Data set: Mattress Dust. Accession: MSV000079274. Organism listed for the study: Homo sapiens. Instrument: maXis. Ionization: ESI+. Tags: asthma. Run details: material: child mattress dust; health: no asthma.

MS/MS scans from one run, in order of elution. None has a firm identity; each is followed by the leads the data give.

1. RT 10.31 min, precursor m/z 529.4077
strong (>30%): 529.4067 [precursor]
medium (5-30%): 171.1399 283.2643 [C18H35O2+] 333.1895 [C14H30NaO7+ (loss of C14H28)]
weak (<5%): 284.2645
Interpretation: C28H58NaO7+; most likely C28H58O7 as [M+Na]+. No structure assigned. Likely class: Organooxygen compounds. Another ion of the same compound would help confirm this. Estimated probability 0.88.

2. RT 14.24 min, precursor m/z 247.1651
strong (>30%): 124.0864 [C6H10N3+ (loss of C6H9N3)] 148.0862 [C8H10N3+ (loss of C4H9N3)]
medium (5-30%): 107.0605 [C6H7N2+ (loss of C6H12N4)] 125.0888 165.1122 [C8H13N4+ (loss of C4H6N2)] 189.1143 [C10H13N4+ (loss of C2H6N2)]
weak (<5%): 149.0898 190.1075 206.1390 [C10H16N5+ (loss of C2H3N)] 230.1443
Interpretation: Best ion formula, uncertain: C12H19N6+. Estimated probability 0.74.

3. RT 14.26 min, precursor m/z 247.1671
strong (>30%): 124.0871 [C6H10N3+ (loss of C6H9N3)] 148.0864 [C8H10N3+ (loss of C4H9N3)]
medium (5-30%): 107.0601 [C6H7N2+ (loss of C6H12N4)] 125.0888 165.1133 [C8H13N4+ (loss of C4H6N2)]
weak (<5%): 149.0891 166.1141 189.1122 206.1416
Interpretation: Best ion formula, uncertain: C12H19N6+. Estimated probability 0.74.
